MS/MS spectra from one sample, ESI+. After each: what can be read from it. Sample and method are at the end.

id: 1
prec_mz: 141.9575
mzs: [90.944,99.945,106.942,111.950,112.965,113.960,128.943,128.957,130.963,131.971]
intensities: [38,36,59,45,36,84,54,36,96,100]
Reads as inorganic or metal-containing ion. A better scan would help confirm this. tR 14.8 min.

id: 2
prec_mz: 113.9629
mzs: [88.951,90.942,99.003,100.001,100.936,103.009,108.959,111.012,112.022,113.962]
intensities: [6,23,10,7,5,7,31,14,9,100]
Likely iron adduct ion: FeC2H4NO+. A better scan would help confirm this. tR 14.8 min.

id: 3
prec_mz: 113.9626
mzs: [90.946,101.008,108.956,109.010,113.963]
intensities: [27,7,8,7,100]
Reads as inorganic or metal-containing ion. tR 14.8 min.

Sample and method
Source: Citrus sinensis
Acquired on: maXis 4G
Material: leaf
Extract: ethanol (100%)
Dataset: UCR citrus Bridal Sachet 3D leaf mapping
